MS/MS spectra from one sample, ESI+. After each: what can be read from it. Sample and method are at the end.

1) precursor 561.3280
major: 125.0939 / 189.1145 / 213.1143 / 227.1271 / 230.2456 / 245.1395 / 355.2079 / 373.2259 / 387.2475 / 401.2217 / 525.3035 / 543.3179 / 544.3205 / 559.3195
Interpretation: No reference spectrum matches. Ranked ion formulas (unconfirmed): C29H45N4O7+ 0.21. Neutral losses: H2O to 543.3179. tR 303 s.

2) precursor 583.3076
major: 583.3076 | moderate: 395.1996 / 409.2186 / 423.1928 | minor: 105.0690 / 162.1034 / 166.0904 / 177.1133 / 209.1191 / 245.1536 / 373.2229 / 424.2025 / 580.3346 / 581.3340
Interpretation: Ion formula C28H48NaO11+; adduct and structure open. Another ion of the same compound would help confirm this. tR 304 s.

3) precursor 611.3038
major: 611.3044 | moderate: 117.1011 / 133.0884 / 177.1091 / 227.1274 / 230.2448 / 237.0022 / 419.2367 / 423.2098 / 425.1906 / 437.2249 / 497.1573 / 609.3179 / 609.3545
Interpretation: Best ion formula, uncertain: C29H48NaO12+. A better scan would help confirm this. tR 308 s.

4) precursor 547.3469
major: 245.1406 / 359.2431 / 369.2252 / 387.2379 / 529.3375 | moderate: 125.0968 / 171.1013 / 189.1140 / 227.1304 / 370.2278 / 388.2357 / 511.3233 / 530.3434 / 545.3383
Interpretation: Best ion formula, uncertain: C28H51O10+. tR 309 s.
Peaks:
  529.3375 = C28H49O9+
  511.3233 = C28H47O8+
  387.2379 = C20H35O7+
  369.2252 = C20H33O6+
  359.2431 = C19H35O6+
  171.1013 = C9H15O3+
  125.0968 = C8H13O+

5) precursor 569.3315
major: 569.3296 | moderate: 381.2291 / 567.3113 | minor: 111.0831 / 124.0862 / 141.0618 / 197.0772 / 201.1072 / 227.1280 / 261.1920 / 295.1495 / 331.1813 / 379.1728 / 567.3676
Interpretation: Best ion formula, uncertain: C28H50NaO10+. tR 309 s.
Peaks:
  569.3296 = C28H50NaO10+ precursor
  381.2291 = C21H33O6+
  379.1728 = C18H28NaO7+
  227.1280 = C12H19O4+
  197.0772 = C8H14NaO4+

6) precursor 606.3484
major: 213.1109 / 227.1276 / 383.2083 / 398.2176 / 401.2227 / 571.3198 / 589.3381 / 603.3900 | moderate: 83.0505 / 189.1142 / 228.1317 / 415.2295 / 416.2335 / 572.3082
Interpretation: Ion formula C29H52NO12+; adduct and structure open. A better scan would help confirm this. Estimated probability 0.95. tR 309 s.
Peaks:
  572.3082 = C28H46NO11+
  415.2295 = C21H35O8+
  398.2176 = C20H32NO7+
  383.2083 = C20H31O7+
  227.1276 = C12H19O4+
  213.1109 = C11H17O4+
  189.1142 = C12H15NO+•

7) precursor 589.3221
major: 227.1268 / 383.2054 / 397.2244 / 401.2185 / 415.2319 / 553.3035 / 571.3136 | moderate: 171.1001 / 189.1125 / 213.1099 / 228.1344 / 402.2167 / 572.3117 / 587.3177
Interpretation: Best ion formula, uncertain: C29H49O12+. tR 309 s.
Peaks:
  571.3136 = C29H47O11+
  553.3035 = C29H45O10+
  415.2319 = C21H35O8+
  401.2185 = C20H33O8+
  397.2244 = C21H33O7+
  383.2054 = C20H31O7+
  227.1268 = C12H19O4+
  189.1125 = C9H17O4+
  171.1001 = C9H15O3+

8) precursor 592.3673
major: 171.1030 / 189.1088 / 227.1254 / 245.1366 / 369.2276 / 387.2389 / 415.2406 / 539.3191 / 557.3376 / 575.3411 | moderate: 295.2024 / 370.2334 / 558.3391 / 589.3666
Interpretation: Ion formula C29H54NO11+; adduct and structure open. A better scan would help confirm this. Estimated probability 0.94. tR 315 s.
Peaks:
  575.3411 = C29H51O11+
  539.3191 = C29H47O9+
  387.2389 = C20H35O7+
  369.2276 = C20H33O6+
  245.1366 = C12H21O5+
  171.1030 = C12H13N+•

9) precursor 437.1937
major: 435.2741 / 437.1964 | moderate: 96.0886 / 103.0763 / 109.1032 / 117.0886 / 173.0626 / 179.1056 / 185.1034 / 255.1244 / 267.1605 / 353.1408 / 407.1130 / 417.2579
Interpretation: Best ion formula, uncertain: C24H30NaO6+. Another ion of the same compound would help confirm this. tR 316 s.

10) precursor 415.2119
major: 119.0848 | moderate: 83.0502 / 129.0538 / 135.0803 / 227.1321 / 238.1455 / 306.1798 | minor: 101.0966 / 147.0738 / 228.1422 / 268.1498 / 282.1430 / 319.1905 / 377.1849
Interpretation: Best ion formula, uncertain: C24H31O6+. Estimated probability 0.59. tR 316 s.
Peaks:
  319.1905 = C19H27O4+
  135.0803 = C9H11O+
  129.0538 = C6H9O3+
  119.0848 = C9H11+
  101.0966 = C6H13O+
  83.0502 = C5H7O+
Candidates, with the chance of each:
  Dimethyldibenzylidene sorbitol, Cc1ccc(C2OC3COC(c4ccc(C)c(C)c4)OC3C(C(O)CO)O2)cc1C as [M+H]+ (0.14)
  CCc1ccc(C2OC3COC(c4ccc(CC)cc4)OC3C(C(O)CO)O2)cc1 as [M+H]+ (0.09)
  Schizandrin, COc1cc2c(c(OC)c1OC)-c1c(cc(OC)c(OC)c1OC)CC(C)(O)C(C)C2 as [M+H-H2O]+ (0.03)
  none of these (0.74)

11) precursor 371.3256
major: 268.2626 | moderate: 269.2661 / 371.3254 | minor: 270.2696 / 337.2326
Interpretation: Best ion formula, uncertain: C21H43N2O3+. Estimated probability 0.77. tR 317 s.
Peaks:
  371.3254 = C21H43N2O3+ precursor
  268.2626 = C17H34NO+

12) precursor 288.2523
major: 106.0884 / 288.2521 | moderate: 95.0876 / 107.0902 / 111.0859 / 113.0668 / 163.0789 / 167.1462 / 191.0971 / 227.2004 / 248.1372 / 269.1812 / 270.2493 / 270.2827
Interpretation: Best ion formula, uncertain: C16H34NO3+. tR 317 s.

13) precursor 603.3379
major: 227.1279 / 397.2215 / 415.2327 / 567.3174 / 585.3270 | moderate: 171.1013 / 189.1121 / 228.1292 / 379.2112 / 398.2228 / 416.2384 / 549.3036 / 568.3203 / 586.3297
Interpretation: Best ion formula, uncertain: C30H51O12+. tR 318 s.
Peaks:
  585.3270 = C30H49O11+
  567.3174 = C30H47O10+
  549.3036 = C30H45O9+
  415.2327 = C21H35O8+
  397.2215 = C21H33O7+
  379.2112 = C21H31O6+
  227.1279 = C12H19O4+
  189.1121 = C9H17O4+
  171.1013 = C9H15O3+

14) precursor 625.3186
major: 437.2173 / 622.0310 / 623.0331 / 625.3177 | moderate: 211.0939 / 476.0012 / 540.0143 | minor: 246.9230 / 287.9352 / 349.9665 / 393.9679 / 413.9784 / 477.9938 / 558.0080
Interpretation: Best ion formula, uncertain: C30H50NaO12+. A better scan would help confirm this. Much of the strong signal is not assigned to this ion. tR 318 s.

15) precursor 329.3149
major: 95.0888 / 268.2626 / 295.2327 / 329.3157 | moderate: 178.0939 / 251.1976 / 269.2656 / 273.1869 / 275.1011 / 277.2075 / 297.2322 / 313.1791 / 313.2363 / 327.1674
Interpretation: Ion formula C19H41N2O2+; adduct and structure open. A better scan would help confirm this. Much of the strong signal is not assigned to this ion. tR 321 s.

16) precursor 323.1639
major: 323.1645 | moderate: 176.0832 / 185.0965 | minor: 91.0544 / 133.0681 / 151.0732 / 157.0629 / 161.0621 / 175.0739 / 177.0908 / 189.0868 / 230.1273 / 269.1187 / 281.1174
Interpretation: Best ion formula, uncertain: C21H23O3+. Estimated probability 0.59. tR 322 s.
Peaks:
  323.1645 = C21H23O3+ precursor
  281.1174 = C18H17O3+
  269.1187 = C17H17O3+
  185.0965 = C13H13O+
  177.0908 = C11H13O2+
  176.0832 = C11H12O2+•
  175.0739 = C11H11O2+
  91.0544 = C7H7+

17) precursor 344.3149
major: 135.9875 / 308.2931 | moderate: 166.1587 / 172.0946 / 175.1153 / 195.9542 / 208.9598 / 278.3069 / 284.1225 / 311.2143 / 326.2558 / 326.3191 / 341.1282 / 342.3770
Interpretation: Best ion formula, uncertain: C20H42NO3+. Much of the strong signal is not assigned to this ion. tR 324 s.

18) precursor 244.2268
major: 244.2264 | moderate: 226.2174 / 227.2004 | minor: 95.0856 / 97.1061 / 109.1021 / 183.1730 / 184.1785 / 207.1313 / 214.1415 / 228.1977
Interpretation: Tentatively N-lauroylethanolamine, CCCCCCCCCCCC(=O)NCCO or a related isomer (C14H29NO2, [M+H]+). Class: Organonitrogen compounds. Estimated probability 0.50. tR 325 s.
Peaks:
  244.2264 = C14H30NO2+ precursor
  227.2004 = C14H27O2+
  226.2174 = C14H28NO+
  183.1730 = C12H23O+
  109.1021 = C8H13+
  95.0856 = C7H11+
Candidates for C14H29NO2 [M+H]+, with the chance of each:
  N-lauroylethanolamine, CCCCCCCCCCCC(=O)NCCO (0.50)
  N-(3-hydroxypropyl)undecanamide, CCCCCCCCCCC(=O)NCCCO (0.11)
  2-aminoethyl dodecanoate, CCCCCCCCCCCC(=O)OCCN (0.05)
  none of these (0.34)

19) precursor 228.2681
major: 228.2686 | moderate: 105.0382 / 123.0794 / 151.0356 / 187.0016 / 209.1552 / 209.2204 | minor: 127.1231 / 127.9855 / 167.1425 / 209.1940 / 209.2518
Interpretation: Best ion formula, uncertain: C15H34N+. tR 327 s.

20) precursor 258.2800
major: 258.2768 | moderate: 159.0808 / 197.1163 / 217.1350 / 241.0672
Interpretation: Best ion formula, uncertain: C16H36NO+. A better scan would help confirm this. tR 327 s.

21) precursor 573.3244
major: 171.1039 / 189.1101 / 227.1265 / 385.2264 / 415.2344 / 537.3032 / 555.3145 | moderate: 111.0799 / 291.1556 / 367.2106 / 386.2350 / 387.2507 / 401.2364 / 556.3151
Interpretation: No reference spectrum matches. Formula: undetermined. Neutral losses: H2O to 555.3145, 2 H2O to 537.3032. tR 328 s.

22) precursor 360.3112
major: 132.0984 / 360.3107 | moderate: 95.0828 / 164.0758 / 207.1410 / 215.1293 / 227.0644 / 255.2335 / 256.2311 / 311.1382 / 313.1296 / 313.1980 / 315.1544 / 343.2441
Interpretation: Ion formula C20H42NO4+; adduct and structure open. A better scan would help confirm this. Much of the strong signal is not assigned to this ion. tR 328 s.

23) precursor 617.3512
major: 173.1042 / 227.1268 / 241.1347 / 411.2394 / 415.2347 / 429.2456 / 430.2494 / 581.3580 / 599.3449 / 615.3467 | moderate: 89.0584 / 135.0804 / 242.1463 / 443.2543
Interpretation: Ion formula C31H53O12+; adduct and structure open. A better scan would help confirm this. tR 329 s.

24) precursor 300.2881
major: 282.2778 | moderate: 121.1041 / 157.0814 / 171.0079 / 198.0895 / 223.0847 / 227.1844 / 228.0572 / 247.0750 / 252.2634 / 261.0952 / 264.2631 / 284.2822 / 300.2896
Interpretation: Ion C18H38NO2+, likely [M+H]+ of C18H37NO2; structure open. Estimated probability 0.90. tR 330 s.
Peaks:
  300.2896 = C18H38NO2+ precursor
  282.2778 = C18H36NO+

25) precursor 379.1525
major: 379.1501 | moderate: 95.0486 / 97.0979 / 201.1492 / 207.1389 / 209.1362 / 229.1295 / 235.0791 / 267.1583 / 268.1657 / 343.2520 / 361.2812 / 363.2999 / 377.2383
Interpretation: Best ion formula, uncertain: C21H24NaO5+. Another ion of the same compound would help confirm this. tR 330 s.

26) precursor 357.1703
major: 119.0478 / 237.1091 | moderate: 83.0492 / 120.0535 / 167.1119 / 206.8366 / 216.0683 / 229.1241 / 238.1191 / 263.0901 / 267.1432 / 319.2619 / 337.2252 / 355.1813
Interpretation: Best ion formula, uncertain: C21H25O5+. A better scan would help confirm this. Much of the strong signal is not assigned to this ion. tR 330 s.

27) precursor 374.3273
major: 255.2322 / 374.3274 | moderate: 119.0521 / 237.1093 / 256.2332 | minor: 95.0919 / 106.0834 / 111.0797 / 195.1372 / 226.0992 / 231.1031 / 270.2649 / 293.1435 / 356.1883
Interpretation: Best ion formula, uncertain: C21H44NO4+. A better scan would help confirm this. Estimated probability 0.88. tR 331 s.
Peaks:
  374.3274 = C21H44NO4+ precursor
  255.2322 = C16H31O2+

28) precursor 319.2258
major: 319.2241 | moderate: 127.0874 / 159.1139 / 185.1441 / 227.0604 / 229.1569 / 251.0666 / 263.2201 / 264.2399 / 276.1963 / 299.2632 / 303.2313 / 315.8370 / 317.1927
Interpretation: Best ion formula, uncertain: C20H31O3+. A better scan would help confirm this. tR 332 s.

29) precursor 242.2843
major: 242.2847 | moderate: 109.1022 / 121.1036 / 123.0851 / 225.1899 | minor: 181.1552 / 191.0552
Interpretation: Best ion formula, uncertain: C16H36N+. tR 333 s.

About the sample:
Organism: Homo sapiens
Instrument: maXis
Preparation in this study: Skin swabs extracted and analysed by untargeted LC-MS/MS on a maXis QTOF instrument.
Clinical group: psoriasis
Material: skin swab
Study: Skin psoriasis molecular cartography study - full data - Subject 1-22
Keywords: Skin, Psoriasis
